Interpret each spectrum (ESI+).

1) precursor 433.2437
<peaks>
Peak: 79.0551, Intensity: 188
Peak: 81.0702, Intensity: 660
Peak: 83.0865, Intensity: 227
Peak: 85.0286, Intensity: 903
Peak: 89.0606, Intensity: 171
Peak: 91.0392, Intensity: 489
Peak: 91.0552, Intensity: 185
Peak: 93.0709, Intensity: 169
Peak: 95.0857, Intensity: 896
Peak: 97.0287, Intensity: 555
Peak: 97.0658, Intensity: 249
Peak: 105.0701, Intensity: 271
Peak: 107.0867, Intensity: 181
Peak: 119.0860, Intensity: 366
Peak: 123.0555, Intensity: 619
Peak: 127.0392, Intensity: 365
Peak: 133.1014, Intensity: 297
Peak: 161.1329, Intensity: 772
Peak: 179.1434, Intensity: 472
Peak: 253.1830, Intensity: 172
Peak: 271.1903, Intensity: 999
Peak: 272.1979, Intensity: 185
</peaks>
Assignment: Ion formula probably C21H37O9+. Another ion of the same compound would help confirm this. Estimated probability 0.64. Eluted at 185 s.
Peak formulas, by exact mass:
- 271.1903 C15H27O4+
- 179.1434 C12H19O+
- 161.1329 C12H17+
- 133.1014 C10H13+
- 127.0392 C6H7O3+
- 119.0860 C9H11+
- 105.0701 C8H9+
- 97.0658 C6H9O+
- 97.0287 C5H5O2+
- 95.0857 C7H11+
- 93.0709 C7H9+
- 91.0552 C7H7+
- 91.0392 C3H7O3+
- 89.0606 C4H9O2+
- 85.0286 C4H5O2+
- 83.0865 C6H11+
- 81.0702 C6H9+
- 79.0551 C6H7+

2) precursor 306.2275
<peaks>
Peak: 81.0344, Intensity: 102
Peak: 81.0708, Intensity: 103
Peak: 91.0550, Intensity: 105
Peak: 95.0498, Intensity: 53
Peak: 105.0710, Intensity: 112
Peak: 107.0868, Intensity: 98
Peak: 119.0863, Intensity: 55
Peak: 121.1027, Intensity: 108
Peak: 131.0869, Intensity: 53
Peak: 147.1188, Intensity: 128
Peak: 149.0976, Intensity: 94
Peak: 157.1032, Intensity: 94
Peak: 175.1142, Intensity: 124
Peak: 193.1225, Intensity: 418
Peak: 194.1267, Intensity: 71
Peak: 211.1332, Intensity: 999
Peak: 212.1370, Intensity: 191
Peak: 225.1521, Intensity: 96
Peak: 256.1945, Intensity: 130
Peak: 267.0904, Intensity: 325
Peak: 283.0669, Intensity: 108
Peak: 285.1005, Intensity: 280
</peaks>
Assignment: By mass alone: 119.0863 C9H11+, 95.0498 C6H7O+, 91.0550 C7H7+, 81.0708 C6H9+, 81.0344 C5H5O+. No confident formula. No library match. Eluted at 185 s.

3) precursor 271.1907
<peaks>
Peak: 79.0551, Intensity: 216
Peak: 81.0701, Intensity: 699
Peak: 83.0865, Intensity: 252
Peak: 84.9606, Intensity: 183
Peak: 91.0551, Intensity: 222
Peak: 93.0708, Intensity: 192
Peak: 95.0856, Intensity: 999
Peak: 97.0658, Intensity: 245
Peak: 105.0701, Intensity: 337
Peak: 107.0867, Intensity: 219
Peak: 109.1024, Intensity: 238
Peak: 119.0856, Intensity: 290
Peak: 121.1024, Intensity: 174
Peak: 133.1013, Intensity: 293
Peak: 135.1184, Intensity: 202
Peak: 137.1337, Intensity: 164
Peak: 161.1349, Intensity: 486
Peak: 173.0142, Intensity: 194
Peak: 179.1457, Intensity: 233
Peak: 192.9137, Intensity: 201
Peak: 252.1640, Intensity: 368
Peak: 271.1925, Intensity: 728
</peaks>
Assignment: By mass alone: 95.0856 C7H11+, 93.0708 C7H9+, 81.0701 C6H9+, 79.0551 C6H7+. No confident formula. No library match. Eluted at 185 s.

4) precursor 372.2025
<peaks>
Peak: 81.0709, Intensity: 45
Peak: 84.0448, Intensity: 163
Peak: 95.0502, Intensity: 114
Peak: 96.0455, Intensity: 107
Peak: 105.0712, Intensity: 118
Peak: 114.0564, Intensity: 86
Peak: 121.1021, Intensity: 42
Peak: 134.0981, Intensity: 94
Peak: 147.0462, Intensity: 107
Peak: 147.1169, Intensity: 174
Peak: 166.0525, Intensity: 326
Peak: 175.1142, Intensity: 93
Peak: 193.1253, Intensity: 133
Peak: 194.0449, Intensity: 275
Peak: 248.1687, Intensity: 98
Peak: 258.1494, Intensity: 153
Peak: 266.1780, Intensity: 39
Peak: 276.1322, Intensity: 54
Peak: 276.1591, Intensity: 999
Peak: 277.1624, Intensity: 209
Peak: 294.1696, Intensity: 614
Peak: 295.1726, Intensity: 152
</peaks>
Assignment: Ion formula probably C18H30NO7+. Estimated probability 0.73. Eluted at 185 s.
Peak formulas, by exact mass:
- 294.1696 C16H24NO4+ (C2H6O3 lost)
- 276.1591 C16H22NO3+ (C2H8O4 lost)
- 258.1494 C16H20NO2+
- 194.0449 C9H8NO4+
- 147.1169 C11H15+
- 95.0502 C6H7O+
- 84.0448 C4H6NO+
- 81.0709 C6H9+

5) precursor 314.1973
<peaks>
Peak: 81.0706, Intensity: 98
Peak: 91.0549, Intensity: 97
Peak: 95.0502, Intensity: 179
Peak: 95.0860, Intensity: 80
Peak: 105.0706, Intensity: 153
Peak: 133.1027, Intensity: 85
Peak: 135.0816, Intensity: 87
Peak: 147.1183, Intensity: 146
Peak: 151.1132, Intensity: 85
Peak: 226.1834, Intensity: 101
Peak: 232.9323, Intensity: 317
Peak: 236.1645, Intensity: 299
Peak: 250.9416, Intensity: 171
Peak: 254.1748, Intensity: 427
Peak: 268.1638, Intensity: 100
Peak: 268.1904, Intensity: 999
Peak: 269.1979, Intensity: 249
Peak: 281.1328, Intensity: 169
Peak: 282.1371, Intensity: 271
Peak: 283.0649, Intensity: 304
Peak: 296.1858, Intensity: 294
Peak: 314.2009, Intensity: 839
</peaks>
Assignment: Losses from the precursor: H2O to 296.1858. By mass alone: 105.0706 C8H9+, 95.0860 C7H11+, 91.0549 C7H7+, 81.0706 C6H9+. No confident formula. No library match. Eluted at 186 s.

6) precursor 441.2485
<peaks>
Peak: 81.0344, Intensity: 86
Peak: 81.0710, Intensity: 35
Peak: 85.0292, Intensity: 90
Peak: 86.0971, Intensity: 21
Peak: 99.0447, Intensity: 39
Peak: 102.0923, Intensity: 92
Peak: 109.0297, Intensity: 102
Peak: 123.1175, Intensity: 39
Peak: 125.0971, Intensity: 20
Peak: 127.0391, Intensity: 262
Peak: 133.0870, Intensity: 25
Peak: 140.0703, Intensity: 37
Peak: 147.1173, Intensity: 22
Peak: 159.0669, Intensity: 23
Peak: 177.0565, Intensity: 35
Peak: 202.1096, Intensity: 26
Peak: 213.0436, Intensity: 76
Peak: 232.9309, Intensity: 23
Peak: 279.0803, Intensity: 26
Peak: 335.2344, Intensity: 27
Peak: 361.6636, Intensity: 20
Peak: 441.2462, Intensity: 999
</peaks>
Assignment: Ion formula probably C23H37O8+. Estimated probability 0.59. Eluted at 186 s.
Peak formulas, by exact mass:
- 441.2462 precursor
- 147.1173 C11H15+
- 133.0870 C6H13O3+
- 127.0391 C6H7O3+
- 125.0971 C8H13O+
- 123.1175 C9H15+
- 99.0447 C5H7O2+
- 85.0292 C4H5O2+
- 81.0344 C5H5O+

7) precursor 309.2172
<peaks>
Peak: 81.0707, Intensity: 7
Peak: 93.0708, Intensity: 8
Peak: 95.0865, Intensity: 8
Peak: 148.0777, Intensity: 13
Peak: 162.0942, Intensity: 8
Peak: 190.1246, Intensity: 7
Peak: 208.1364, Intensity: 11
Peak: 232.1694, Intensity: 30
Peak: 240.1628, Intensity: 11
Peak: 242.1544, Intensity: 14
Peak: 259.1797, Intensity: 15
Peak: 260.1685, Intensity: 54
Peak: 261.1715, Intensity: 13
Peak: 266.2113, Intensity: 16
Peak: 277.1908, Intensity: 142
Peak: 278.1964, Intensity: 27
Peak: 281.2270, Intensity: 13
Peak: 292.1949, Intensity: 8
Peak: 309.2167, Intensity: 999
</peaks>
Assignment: Ion formula probably C17H29N2O3+. A better scan would help confirm this. Estimated probability 0.71. Eluted at 186 s.
Peak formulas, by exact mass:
- 309.2167 precursor
- 277.1908 C16H25N2O2+ (CH4O lost)
- 266.2113 C16H28NO2+ (HNCO lost)
- 259.1797 C16H23N2O+ (CH6O2 lost)
- 242.1544 C16H20NO+ (CH9NO2 lost)
- 232.1694 C15H22NO+ (C2H7NO2 lost)
- 95.0865 C7H11+
- 93.0708 C7H9+
- 81.0707 C6H9+

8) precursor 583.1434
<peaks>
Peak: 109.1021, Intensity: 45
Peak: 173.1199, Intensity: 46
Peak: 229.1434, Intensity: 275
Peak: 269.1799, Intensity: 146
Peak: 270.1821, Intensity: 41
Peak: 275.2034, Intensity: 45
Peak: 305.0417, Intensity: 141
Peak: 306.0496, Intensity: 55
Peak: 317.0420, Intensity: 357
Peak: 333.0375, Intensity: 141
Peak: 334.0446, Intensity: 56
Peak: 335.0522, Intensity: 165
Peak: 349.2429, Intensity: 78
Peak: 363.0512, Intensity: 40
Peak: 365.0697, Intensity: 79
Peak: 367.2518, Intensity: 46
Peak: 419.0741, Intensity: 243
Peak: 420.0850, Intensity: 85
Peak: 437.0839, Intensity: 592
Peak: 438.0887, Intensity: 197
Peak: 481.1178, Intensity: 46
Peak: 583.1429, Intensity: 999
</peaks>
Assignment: C27H28NaO13+; most likely C27H28O13 as [M+Na]+. No structure assigned. Likely class: Flavonoids. Estimated probability 0.99. Eluted at 186 s.
Possible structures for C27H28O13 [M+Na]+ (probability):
- Apimaysin, CC1OC(c2c(O)cc3oc(-c4ccc(O)cc4)cc(=O)c3c2O)C(OC2OC(C)C(O)C(O)C2O)C(O)C1=O, p=7%
- CC1OC(c2c(O)cc(O)c3c(=O)cc(-c4ccc(O)cc4)oc23)C(OC2OC(C)C(O)C(O)C2O)C(O)C1=O (in silico), p=3%
- not listed, p=90%
Peak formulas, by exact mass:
- 583.1429 precursor
- 437.0839 C21H18NaO9+
- 419.0741 C21H16NaO8+
- 365.0697 C11H18NaO12+
- 363.0512 C20H11O7+
- 335.0522 C17H12NaO6+
- 333.0375 C17H10NaO6+
- 317.0420 C17H10NaO5+
- 305.0417 C16H10NaO5+
- 229.1434 C12H21O4+
- 109.1021 C8H13+

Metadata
Source: Zea mays
Instrument: Q-Exactive
Preparation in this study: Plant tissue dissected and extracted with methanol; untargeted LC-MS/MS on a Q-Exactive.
Material: corn plant tissue
Extract: methanol
Treatment: untreated control
Project: Corn-Bacillus Interaction V
Repository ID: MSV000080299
